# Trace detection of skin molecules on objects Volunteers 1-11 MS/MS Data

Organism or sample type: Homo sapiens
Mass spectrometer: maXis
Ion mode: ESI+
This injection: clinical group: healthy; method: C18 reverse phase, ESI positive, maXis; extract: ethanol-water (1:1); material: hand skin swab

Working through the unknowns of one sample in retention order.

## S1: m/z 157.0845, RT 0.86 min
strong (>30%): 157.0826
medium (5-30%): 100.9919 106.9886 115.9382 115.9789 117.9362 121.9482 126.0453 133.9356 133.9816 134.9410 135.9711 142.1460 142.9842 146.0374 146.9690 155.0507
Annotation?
Best ion formula, uncertain: C6H14NaO3+. The call may need more than this one scan. Some main peaks are unassigned, so the spectrum may be mixed.

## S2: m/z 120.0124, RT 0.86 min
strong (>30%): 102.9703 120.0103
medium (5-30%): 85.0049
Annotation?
Best ion formula, uncertain: C3H6NO2S+. This scan alone may not settle the call.

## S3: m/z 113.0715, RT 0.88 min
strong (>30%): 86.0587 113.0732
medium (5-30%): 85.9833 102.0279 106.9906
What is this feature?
Best ion formula, uncertain: C5H9N2O+. This scan alone may not settle the call.

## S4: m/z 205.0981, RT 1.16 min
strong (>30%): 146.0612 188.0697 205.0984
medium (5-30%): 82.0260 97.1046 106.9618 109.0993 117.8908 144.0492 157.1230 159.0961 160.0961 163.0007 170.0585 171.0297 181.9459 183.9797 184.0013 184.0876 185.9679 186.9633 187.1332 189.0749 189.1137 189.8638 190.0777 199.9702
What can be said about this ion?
Ion C11H13N2O2+, likely [M+H]+ of C11H12N2O2; structure open. Some main peaks are unassigned, so the spectrum may be mixed.

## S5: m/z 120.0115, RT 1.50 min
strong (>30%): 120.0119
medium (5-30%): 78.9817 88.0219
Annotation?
Best ion formula, uncertain: C3H6NO2S+. This scan alone may not settle the call.

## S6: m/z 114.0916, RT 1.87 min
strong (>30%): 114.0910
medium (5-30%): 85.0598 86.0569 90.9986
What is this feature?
Composition C6H12NO+; not identified further. This scan alone may not settle the call.

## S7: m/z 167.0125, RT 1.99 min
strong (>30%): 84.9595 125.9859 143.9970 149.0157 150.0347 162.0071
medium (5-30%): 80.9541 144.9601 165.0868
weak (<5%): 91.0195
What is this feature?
Likely calcium adduct ion: CaC5H7N2O2+. Estimated probability 0.86.

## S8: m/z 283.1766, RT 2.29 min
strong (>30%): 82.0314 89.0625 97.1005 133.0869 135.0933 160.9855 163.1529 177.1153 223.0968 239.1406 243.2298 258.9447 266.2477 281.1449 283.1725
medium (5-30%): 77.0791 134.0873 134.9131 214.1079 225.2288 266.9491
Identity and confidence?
Tentatively Hexaethylene glycol, OCCOCCOCCOCCOCCOCCO or a related isomer (C12H26O7, [M+H]+). Some main peaks are unassigned, so the spectrum may be mixed.

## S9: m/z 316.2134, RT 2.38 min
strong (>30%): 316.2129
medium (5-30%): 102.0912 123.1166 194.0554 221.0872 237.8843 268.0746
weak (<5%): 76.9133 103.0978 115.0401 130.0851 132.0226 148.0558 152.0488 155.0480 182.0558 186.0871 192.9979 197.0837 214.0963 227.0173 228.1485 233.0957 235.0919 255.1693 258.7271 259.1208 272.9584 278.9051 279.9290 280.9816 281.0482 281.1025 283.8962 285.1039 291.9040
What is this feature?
Unassigned.

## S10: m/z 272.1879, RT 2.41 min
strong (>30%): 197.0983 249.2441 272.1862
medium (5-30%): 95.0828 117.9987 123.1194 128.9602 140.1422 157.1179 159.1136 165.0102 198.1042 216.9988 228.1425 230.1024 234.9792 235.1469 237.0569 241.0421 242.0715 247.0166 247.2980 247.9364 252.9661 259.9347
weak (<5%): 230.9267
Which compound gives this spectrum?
Losses from the precursor: C5H8O4 to 140.1422.

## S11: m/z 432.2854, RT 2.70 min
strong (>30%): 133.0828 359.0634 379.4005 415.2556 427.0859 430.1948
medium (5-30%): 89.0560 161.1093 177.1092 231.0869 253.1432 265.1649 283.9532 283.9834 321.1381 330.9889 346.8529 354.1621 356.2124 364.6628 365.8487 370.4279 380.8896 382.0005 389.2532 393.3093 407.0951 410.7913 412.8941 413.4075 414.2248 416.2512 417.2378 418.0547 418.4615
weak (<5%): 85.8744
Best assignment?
Best ion formula, uncertain: C18H42NO10+. The call may need more than this one scan. Some main peaks are unassigned, so the spectrum may be mixed.

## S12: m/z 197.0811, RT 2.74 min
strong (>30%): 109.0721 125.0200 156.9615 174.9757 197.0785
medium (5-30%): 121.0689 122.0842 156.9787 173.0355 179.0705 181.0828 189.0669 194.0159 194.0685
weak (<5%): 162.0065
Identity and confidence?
Best ion formula, uncertain: C8H14NaO4+. Another ion of the same compound would help confirm this. Some main peaks are unassigned, so the spectrum may be mixed.

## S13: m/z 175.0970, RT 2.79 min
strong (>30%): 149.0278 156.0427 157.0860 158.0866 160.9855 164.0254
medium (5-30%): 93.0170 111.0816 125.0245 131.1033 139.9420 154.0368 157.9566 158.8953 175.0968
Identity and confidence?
Composition C8H15O4+; not identified further. This scan alone may not settle the call. Some main peaks are unassigned, so the spectrum may be mixed.

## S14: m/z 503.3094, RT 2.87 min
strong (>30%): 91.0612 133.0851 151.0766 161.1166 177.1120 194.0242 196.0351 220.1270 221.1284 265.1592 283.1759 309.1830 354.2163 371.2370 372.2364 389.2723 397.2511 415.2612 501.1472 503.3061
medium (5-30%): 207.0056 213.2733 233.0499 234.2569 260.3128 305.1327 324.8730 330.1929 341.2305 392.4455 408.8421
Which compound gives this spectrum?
Composition C22H47O12+; not identified further. This scan alone may not settle the call.

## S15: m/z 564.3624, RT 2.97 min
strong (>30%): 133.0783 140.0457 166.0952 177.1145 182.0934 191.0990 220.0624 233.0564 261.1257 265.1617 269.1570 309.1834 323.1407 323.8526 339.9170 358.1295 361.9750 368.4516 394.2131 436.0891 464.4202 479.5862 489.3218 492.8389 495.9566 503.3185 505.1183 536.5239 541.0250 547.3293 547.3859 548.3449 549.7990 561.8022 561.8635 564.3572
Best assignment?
Best ion formula, uncertain: C24H54NO13+. This scan alone may not settle the call. Some main peaks are unassigned, so the spectrum may be mixed.

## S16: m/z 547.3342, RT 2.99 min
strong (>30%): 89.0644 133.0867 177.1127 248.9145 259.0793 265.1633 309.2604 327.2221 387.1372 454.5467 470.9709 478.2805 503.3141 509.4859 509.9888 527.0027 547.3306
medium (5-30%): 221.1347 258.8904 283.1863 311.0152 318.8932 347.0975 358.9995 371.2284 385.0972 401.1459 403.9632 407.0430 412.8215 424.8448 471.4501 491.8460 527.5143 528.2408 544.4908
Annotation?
[M+H]+ of C24H50O13, probably dodecaethylene glycol, OCCOCCOCCOCCOCCOCCOCCOCCOCCOCCOCCOCCO. Some main peaks are unassigned, so the spectrum may be mixed.
